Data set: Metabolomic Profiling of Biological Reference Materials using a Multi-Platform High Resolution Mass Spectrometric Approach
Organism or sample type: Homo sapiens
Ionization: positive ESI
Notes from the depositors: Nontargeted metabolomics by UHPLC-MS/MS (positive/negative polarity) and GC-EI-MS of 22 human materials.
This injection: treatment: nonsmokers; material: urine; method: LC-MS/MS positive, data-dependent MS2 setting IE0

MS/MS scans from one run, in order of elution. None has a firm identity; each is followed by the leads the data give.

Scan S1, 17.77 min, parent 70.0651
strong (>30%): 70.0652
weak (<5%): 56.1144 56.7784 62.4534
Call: Ion formula C4H8N+; adduct and structure open. Possibly formed in the source.

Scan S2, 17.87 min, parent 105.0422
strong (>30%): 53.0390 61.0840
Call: Ion formula C4H6N2Na+; adduct and structure open. Another ion of the same compound would help confirm this.

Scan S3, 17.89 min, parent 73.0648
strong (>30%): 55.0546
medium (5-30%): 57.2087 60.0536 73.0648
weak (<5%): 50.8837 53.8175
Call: C4H9O+; most likely C4H8O as [M+H]+. No structure assigned. A better scan would help confirm this.
Ranked candidates for C4H8O [M+H]+: Butanone, CCC(C)=O: 28%; 2-methylpropanal, CC(C)C=O: 12%; Tetrahydrofuran, C1CCOC1: 6%; 3-Buten-1-ol, C=CCCO: 5%; Cyclobutanol, OC1CCC1: 3%; other: 46%
Peak formulas, by exact mass: m/z 73.0648 precursor; m/z 55.0546 C4H7+

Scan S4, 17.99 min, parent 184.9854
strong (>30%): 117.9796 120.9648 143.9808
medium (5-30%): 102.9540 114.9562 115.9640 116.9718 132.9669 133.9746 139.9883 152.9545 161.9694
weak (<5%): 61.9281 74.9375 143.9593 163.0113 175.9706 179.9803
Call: Likely inorganic or metal-containing ion. A better scan would help confirm this.

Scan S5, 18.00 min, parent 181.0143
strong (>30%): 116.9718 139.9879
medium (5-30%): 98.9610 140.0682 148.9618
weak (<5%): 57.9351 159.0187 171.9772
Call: Likely inorganic or metal-containing ion.

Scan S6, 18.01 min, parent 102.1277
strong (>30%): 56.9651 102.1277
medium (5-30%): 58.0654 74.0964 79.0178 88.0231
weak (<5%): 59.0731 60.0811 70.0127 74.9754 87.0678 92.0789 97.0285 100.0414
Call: Ion formula C6H16N+; adduct and structure open. A better scan would help confirm this.

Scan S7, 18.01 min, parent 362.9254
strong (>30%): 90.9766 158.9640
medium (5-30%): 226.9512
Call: Likely salt cluster ion: C5H5O10Na6+.

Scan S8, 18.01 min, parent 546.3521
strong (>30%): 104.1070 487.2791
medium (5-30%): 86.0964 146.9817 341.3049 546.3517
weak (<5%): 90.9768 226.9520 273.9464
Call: C26H54NNaO7P+; most likely C26H54NO7P as [M+Na]+. No structure assigned. Class: Glycerophospholipids.
Peak formulas, by exact mass: m/z 546.3517 precursor; m/z 487.2791 C23H45NaO7P+; m/z 341.3049 C21H41O3+; m/z 146.9817 C2H5NaO4P+; m/z 104.1070 C5H14NO+; m/z 86.0964 C5H12N+

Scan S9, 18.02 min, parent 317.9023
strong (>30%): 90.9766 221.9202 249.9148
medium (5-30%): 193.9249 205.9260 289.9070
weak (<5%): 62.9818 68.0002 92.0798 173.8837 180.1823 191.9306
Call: Likely inorganic or metal-containing ion.

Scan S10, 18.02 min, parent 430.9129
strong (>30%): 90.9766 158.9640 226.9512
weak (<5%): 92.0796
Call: Likely inorganic or metal-containing ion.

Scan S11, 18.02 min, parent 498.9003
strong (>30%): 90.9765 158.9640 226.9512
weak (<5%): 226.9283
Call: Likely salt cluster ion: C7H3O10F6Na6+.

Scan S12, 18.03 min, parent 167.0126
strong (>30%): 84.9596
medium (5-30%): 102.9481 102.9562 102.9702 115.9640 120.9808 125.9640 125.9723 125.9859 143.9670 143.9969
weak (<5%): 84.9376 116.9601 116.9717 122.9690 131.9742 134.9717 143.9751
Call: Likely inorganic or metal-containing ion.

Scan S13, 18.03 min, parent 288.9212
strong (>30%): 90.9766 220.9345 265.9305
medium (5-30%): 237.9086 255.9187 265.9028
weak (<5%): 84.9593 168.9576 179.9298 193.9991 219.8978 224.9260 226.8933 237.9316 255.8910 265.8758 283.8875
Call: Likely inorganic or metal-containing ion.

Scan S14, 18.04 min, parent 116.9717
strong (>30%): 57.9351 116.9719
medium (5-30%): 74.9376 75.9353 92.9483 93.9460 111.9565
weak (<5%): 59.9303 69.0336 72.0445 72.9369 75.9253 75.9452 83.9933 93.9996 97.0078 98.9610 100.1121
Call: Likely inorganic or metal-containing ion.

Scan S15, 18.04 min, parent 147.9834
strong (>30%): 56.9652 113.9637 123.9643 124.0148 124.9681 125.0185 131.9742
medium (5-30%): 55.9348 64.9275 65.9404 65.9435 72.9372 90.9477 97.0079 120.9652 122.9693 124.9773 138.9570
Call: Likely inorganic or metal-containing ion.

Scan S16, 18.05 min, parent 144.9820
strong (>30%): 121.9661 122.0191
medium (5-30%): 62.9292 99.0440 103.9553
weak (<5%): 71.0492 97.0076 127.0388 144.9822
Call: Likely inorganic or metal-containing ion. A better scan would help confirm this.

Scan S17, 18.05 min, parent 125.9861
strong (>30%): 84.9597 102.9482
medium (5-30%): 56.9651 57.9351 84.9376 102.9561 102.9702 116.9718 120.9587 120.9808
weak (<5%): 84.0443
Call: Likely inorganic or metal-containing ion.

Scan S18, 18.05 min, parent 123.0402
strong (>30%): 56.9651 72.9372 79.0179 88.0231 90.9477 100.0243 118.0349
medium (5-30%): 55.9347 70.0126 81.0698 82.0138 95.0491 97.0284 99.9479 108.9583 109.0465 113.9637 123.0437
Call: Likely magnesium adduct ion: MgC4H7N2O+. A better scan would help confirm this.

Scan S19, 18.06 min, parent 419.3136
strong (>30%): 57.0703 71.0856 85.1013 149.0231 184.0727
medium (5-30%): 62.0446 90.9768 92.0768 92.0819 155.0103 394.2417
weak (<5%): 57.9542 78.9895
Call: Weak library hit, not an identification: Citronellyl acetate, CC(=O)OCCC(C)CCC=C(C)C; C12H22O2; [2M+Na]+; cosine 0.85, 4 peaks. Candidate ion formulas, none certain: C24H44NaO4+ 0.09. By mass alone: 85.1013 C6H13+, 71.0856 C5H11+, 57.0703 C4H9+.

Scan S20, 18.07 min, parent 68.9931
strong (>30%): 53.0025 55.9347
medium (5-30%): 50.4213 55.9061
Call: Likely inorganic or metal-containing ion. A better scan would help confirm this.

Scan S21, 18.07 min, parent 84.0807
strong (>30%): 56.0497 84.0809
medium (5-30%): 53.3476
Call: C5H10N+; most likely C5H9N as [M+H]+. No structure assigned. A better scan would help confirm this.
Peak formulas, by exact mass: m/z 84.0809 precursor; m/z 56.0497 C3H6N+

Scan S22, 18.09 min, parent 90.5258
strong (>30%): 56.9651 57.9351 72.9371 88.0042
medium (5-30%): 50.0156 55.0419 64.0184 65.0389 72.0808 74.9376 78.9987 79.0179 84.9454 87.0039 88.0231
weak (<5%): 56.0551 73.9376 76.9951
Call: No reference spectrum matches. Formula: undetermined.

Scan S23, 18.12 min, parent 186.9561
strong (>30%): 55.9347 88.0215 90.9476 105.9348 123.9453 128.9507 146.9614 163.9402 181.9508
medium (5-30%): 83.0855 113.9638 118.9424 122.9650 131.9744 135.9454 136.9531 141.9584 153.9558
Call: Likely inorganic or metal-containing ion.

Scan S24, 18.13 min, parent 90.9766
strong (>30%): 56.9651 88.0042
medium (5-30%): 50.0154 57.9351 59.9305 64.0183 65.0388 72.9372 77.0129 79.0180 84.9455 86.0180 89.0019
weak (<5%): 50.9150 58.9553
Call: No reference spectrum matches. Formula: undetermined.

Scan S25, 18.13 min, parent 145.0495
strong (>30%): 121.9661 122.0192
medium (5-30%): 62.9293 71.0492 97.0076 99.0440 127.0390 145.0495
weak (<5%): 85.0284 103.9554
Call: Ion formula C6H9O4+; adduct and structure open. Much of the strong signal is not assigned to this ion.
